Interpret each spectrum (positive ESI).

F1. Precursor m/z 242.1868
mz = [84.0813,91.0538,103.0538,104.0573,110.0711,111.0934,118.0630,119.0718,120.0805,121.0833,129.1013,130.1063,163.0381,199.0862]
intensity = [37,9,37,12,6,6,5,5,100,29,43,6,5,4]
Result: Small ions: 84.0813 C5H10N+. Possible markers: 84.0813 (lysine or pipecolate immonium). Formula candidates: C12H24N3O2+ 0.31. Retention 3.7 min.

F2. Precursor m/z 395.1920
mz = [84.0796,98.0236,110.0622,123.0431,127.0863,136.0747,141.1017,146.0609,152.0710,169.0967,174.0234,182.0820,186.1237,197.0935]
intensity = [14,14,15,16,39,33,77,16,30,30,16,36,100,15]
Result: Ion formula probably C18H27N4O6+. (p = 0.56). Retention 2.7 min.
Peaks: 84.0796 = C5H10N+; 98.0236 = C4H4NO2+; 127.0863 = C6H11N2O+; 136.0747 = C8H10NO+; 141.1017 = C7H13N2O+; 146.0609 = C9H8NO+; 152.0710 = C8H10NO2+; 169.0967 = C8H13N2O2+; 182.0820 = C9H12NO3+; 186.1237 = C8H16N3O2+; 197.0935 = C9H13N2O3+
Possible structures for C18H26N4O6 [M+H]+ (probability): Asn-Val-Tyr, CC(C)C(NC(=O)C(N)CC(N)=O)C(=O)NC(Cc1ccc(O)cc1)C(=O)O: 19%; Val-Asn-Tyr, CC(C)C(N)C(=O)NC(CC(N)=O)C(=O)NC(Cc1ccc(O)cc1)C(=O)O: 10%; none of these: 71%

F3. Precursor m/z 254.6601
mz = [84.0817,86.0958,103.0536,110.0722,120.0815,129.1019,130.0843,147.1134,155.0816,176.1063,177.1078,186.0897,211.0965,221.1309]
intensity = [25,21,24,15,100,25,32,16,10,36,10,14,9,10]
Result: Not annotated. Retention 2.8 min.

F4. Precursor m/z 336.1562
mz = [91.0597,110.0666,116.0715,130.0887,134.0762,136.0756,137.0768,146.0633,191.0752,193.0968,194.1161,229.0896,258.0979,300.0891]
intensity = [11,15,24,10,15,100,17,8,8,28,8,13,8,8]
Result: Small ions: 116.0715 C5H10NO2+. Retention 2.9 min.

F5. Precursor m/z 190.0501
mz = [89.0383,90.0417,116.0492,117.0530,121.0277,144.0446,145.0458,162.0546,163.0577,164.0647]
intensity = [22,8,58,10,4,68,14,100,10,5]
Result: Likely Kynurenic acid, O=C(O)c1cc(=O)c2ccccc2[nH]1 (C10H7NO3, [M+H]+). Class: Quinolines and derivatives. (p = 0.75). Retention 3.4 min.
Peaks: 89.0383 = C7H5+; 116.0492 = C8H6N+ loss of C2H2O3; 121.0277 = C7H5O2+ loss of C3H3NO; 144.0446 = C9H6NO+ loss of CH2O2; 162.0546 = C9H8NO2+ loss of CO
Possible structures for C10H7NO3 [M+H]+ (probability): Kynurenic acid, O=C(O)c1cc(=O)c2ccccc2[nH]1: 75%; 8-hydroxy-2-quinolinecarboxylic acid, O=C(O)c1ccc2cccc(O)c2n1: 5%; none of these: 20%

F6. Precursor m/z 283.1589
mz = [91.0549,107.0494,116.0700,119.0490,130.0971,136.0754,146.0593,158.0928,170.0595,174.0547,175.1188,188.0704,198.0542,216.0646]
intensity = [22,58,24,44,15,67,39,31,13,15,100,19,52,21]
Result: Small ions: 116.0700 C5H10NO2+, 91.0549 C7H7+. Possible markers: 91.0549 (benzyl or tropylium). Retention 3.4 min.

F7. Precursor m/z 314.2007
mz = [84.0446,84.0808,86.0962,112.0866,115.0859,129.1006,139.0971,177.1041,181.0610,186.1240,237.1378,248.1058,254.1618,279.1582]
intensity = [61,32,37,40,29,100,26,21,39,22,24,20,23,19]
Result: Small ions: 115.0859 C5H11N2O+, 86.0962 C5H12N+, 84.0808 C5H10N+, 84.0446 C4H6NO+. Possible markers: 86.0962 (leucine or isoleucine immonium), 84.0808 (lysine or pipecolate immonium), 84.0446 (glutamate or glutamine fragment). Retention 3.8 min.

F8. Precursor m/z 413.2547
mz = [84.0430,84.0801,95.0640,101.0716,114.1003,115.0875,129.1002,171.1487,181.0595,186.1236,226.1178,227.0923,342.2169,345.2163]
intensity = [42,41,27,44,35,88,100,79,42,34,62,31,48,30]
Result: Small ions: 115.0875 C5H11N2O+, 101.0716 C4H9N2O+, 84.0801 C5H10N+. Possible markers: 84.0801 (lysine or pipecolate immonium). Retention 3.4 min.

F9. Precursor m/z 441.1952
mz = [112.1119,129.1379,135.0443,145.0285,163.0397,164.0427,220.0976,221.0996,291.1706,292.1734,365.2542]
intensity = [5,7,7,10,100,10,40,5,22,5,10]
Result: Small ions: 129.1379 C7H17N2+, 112.1119 C7H14N+. Retention 4.0 min.

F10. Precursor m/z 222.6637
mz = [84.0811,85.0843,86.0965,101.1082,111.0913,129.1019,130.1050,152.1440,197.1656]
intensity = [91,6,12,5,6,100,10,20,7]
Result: Not annotated. Retention 3.9 min.

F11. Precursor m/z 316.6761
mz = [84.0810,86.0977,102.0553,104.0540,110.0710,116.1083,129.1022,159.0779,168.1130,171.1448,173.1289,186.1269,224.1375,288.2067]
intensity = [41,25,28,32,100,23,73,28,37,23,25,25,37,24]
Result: Small ions: 116.1083 C6H14NO+, 102.0553 C4H8NO2+, 86.0977 C5H12N+, 84.0810 C5H10N+. Possible markers: 86.0977 (leucine or isoleucine immonium), 84.0810 (lysine or pipecolate immonium). Retention 3.7 min.

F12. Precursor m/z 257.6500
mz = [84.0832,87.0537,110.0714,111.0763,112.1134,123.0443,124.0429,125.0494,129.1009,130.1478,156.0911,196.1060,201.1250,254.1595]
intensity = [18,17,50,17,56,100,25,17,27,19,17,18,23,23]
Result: No annotation. Retention 3.8 min.

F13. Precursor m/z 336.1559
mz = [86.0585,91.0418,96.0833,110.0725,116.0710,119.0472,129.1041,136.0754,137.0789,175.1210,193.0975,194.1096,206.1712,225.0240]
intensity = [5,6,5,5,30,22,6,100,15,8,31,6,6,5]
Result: Ion C16H22N3O5+, likely [M+H]+ of C16H21N3O5; structure open. (p = 0.74). Retention 2.6 min.
Peaks: 116.0710 = C5H10NO2+; 136.0754 = C8H10NO+; 193.0975 = C10H13N2O2+
Possible structures for C16H21N3O5 [M+H]+ (probability): Gly-Tyr-Pro, NCC(=O)NC(Cc1ccc(O)cc1)C(=O)N1CCCC1C(=O)O: 19%; Tyr-Gly-Pro, NC(Cc1ccc(O)cc1)C(=O)NCC(=O)N1CCCC1C(=O)O: 6%; none of these: 75%

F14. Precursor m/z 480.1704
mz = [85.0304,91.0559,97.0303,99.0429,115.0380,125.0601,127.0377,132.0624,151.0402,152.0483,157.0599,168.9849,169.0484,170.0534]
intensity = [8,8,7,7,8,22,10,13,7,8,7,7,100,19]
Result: Ion C19H30NO13+, likely [M+NH4]+ of C19H26O13; structure open. (p = 0.78). Retention 3.3 min.
Peaks: 99.0429 = C5H7O2+; 115.0380 = C5H7O3+; 125.0601 = C7H9O2+; 127.0377 = C6H7O3+; 151.0402 = C8H7O3+; 152.0483 = C11H6N+; 169.0484 = C8H9O4+

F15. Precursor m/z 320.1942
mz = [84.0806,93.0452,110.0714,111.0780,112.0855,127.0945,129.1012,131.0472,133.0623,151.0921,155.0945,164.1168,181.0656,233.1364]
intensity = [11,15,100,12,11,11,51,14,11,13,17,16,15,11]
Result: Small ions: 84.0806 C5H10N+. Retention 3.6 min.

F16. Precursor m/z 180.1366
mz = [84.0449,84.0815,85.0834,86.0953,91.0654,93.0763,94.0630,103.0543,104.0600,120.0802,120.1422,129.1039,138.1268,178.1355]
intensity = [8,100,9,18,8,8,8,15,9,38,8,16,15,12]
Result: Losses from the precursor: C2H2O to 138.1268. Small ions: 86.0953 C5H12N+, 84.0815 C5H10N+. Possible markers: 86.0953 (leucine or isoleucine immonium), 84.0815 (lysine or pipecolate immonium). Retention 2.7 min.

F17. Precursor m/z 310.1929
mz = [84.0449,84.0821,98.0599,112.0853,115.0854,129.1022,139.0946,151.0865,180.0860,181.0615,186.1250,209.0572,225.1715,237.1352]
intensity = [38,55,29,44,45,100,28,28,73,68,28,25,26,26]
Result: Small ions: 115.0854 C5H11N2O+, 84.0821 C5H10N+, 84.0449 C4H6NO+. Possible markers: 84.0821 (lysine or pipecolate immonium), 84.0449 (glutamate or glutamine fragment). Retention 3.4 min.

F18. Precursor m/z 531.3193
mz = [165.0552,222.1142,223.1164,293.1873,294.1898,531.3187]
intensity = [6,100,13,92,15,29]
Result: Likely Kukoamine A, O=C(CCc1ccc(O)c(O)c1)NCCCNCCCCNCCCNC(=O)CCc1ccc(O)c(O)c1 (C28H42N4O6, [M+H]+). (p = 0.80). Retention 3.7 min.
Peaks: 165.0552 = C9H9O3+; 222.1142 = C12H16NO3+; 293.1873 = C16H25N2O3+; 531.3187 = C28H43N4O6+ (precursor)
Possible structures for C28H42N4O6 [M+H]+ (probability): Kukoamine A, O=C(CCc1ccc(O)c(O)c1)NCCCNCCCCNCCCNC(=O)CCc1ccc(O)c(O)c1: 80%; Kukoamine B, NCCCN(CCCCNCCCNC(=O)CCc1ccc(O)c(O)c1)C(=O)CCc1ccc(O)c(O)c1: 14%; none of these: 6%

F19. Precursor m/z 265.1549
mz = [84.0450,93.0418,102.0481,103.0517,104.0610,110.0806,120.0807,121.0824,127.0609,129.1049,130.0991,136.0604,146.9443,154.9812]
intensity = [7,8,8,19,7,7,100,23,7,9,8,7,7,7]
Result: Ion C14H21N2O3+, likely [M+H]+ of C14H20N2O3; structure open. (p = 0.88). Retention 3.3 min.
Peaks: 84.0450 = C4H6NO+; 103.0517 = C3H7N2O2+

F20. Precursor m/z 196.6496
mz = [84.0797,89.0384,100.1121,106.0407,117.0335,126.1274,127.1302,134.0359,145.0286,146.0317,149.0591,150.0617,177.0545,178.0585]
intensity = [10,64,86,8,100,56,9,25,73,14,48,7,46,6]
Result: Unknown. Retention 3.5 min.

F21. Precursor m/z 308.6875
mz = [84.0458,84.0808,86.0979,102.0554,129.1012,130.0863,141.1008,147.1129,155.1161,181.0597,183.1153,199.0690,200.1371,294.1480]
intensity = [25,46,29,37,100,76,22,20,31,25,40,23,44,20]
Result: Small ions: 102.0554 C4H8NO2+, 86.0979 C5H12N+, 84.0808 C5H10N+, 84.0458 C4H6NO+. Possible markers: 86.0979 (leucine or isoleucine immonium), 84.0808 (lysine or pipecolate immonium), 84.0458 (glutamate or glutamine fragment). Retention 3.9 min.

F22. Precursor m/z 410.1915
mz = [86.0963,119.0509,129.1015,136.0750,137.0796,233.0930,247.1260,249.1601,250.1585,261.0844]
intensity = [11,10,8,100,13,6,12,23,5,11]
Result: Ion formula probably C19H28N3O7+. (p = 0.58). Retention 3.4 min.
Peaks: 86.0963 = C5H12N+; 136.0750 = C8H10NO+; 233.0930 = C12H13N2O3+; 249.1601 = C14H21N2O2+; 250.1585 = C18H20N+
Possible structures for C19H27N3O7 [M+H]+ (probability): Tyr-Leu-Asp, CC(C)CC(NC(=O)C(N)Cc1ccc(O)cc1)C(=O)NC(CC(=O)O)C(=O)O: 19%; Tyr-Asp-Leu, CC(C)CC(NC(=O)C(CC(=O)O)NC(=O)C(N)Cc1ccc(O)cc1)C(=O)O: 8%; Leu-Tyr-Asp, CC(C)CC(N)C(=O)NC(Cc1ccc(O)cc1)C(=O)NC(CC(=O)O)C(=O)O: 6%; Tyr-Ile-Asp, CCC(C)C(NC(=O)C(N)Cc1ccc(O)cc1)C(=O)NC(CC(=O)O)C(=O)O: 6%; Tyr-Asp-Ile, CCC(C)C(NC(=O)C(CC(=O)O)NC(=O)C(N)Cc1ccc(O)cc1)C(=O)O: 5%; none of these: 56%

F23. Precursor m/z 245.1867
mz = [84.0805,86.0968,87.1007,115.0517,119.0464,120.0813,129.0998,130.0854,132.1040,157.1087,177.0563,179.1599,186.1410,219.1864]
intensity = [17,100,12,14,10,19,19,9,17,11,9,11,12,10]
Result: Ion C12H25N2O3+, likely [M+H]+ of C12H24N2O3; structure open. (p = 0.84). Retention 3.9 min.
Peaks: 84.0805 = C5H10N+; 86.0968 = C5H12N+; 115.0517 = C4H7N2O2+; 119.0464 = C3H7N2O3+; 130.0854 = C6H12NO2+

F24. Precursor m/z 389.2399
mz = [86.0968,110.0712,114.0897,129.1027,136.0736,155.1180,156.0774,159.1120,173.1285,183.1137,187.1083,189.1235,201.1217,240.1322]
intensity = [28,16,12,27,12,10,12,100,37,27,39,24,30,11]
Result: Ion C17H33N4O6+, likely [M+H]+ of C17H32N4O6; structure open. (p = 0.77). Retention 3.9 min.
Peaks: 86.0968 = C5H12N+; 110.0712 = C5H8N3+; 155.1180 = C8H15N2O+; 156.0774 = C6H10N3O2+; 159.1120 = C7H15N2O2+; 173.1285 = C8H17N2O2+; 183.1137 = C9H15N2O2+; 187.1083 = C8H15N2O3+; 189.1235 = C8H17N2O3+; 201.1217 = C9H17N2O3+
Possible structures for C17H32N4O6 [M+H]+ (probability): CCC(C)C(NC(=O)C(N)CO)C(=O)NC(C(=O)NC(C)C(=O)O)C(C)C: 10%; CC(C)CC(N)C(=O)NC(CO)C(=O)NC(C(=O)NC(C)C(=O)O)C(C)C (in silico): 5%; CCC(C)C(N)C(=O)NC(CO)C(=O)NC(C(=O)NC(C)C(=O)O)C(C)C (in silico): 3%; none of these: 82%

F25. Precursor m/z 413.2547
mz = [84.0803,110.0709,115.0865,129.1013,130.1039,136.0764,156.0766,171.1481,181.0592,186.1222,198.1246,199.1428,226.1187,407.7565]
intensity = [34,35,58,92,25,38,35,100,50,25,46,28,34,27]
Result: Small ions: 115.0865 C5H11N2O+, 84.0803 C5H10N+. Possible markers: 84.0803 (lysine or pipecolate immonium). Retention 3.5 min.

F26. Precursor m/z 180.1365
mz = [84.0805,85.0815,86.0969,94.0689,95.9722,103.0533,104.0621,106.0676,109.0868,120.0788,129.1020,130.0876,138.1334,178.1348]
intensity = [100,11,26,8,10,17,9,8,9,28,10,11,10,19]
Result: Small ions: 86.0969 C5H12N+, 84.0805 C5H10N+. Possible markers: 86.0969 (leucine or isoleucine immonium), 84.0805 (lysine or pipecolate immonium). Retention 2.6 min.

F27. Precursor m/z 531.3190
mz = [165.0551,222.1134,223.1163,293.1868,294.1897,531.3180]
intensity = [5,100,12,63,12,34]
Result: Likely Kukoamine A, O=C(CCc1ccc(O)c(O)c1)NCCCNCCCCNCCCNC(=O)CCc1ccc(O)c(O)c1 (C28H42N4O6, [M+H]+). Class: Phenols. (p = 0.80). Retention 3.8 min.
Peaks: 165.0551 = C9H9O3+; 222.1134 = C12H16NO3+; 293.1868 = C16H25N2O3+; 531.3180 = C28H43N4O6+ (precursor)
Possible structures for C28H42N4O6 [M+H]+ (probability): Kukoamine A, O=C(CCc1ccc(O)c(O)c1)NCCCNCCCCNCCCNC(=O)CCc1ccc(O)c(O)c1: 80%; Kukoamine B, NCCCN(CCCCNCCCNC(=O)CCc1ccc(O)c(O)c1)C(=O)CCc1ccc(O)c(O)c1: 14%; none of these: 6%

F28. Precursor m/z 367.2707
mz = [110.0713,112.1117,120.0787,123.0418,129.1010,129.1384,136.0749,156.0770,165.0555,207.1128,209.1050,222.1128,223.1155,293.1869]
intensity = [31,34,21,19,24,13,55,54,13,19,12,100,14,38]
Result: [M+H]+ of C19H34N4O3; best candidate, uncertain: NCCCNCCCCNCCCNC(=O)CCc1ccc(O)c(O)c1. This scan alone may not settle the call. (p = 0.69). Retention 3.9 min.
Peaks: 110.0713 = C5H8N3+; 112.1117 = C7H14N+; 129.1384 = C7H17N2+; 136.0749 = C8H10NO+; 156.0770 = C6H10N3O2+; 165.0555 = C9H9O3+; 207.1128 = C11H15N2O2+; 222.1128 = C12H16NO3+; 293.1869 = C16H25N2O3+ loss of C3H10N2
Possible structures for C19H34N4O3 [M+H]+ (probability): NCCCNCCCCNCCCNC(=O)CCc1ccc(O)c(O)c1: 69%; NCCCNCCCCN(CCCN)C(=O)CCc1ccc(O)c(O)c1: 4%; none of these: 27%

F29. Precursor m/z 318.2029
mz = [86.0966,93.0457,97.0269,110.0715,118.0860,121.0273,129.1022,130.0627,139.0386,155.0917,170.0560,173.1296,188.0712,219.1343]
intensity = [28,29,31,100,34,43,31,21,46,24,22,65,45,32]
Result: Ion formula probably C14H28N3O5+. This spectrum alone may not be enough to confirm it. (p = 0.58). Retention 3.4 min.
Peaks: 86.0966 = C5H12N+; 93.0457 = C5H5N2+; 110.0715 = C5H8N3+; 118.0860 = C5H12NO2+; 139.0386 = C7H7O3+; 170.0560 = C6H8N3O3+; 173.1296 = C8H17N2O2+; 219.1343 = C9H19N2O4+ loss of C5H9NO

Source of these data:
Source: Solanum tuberosum
Acquired on: maXis Impact
Material: potato tuber
Treatment: Baked
Strain: Atlantic
Method: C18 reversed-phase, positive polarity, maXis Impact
Flesh color: White
Data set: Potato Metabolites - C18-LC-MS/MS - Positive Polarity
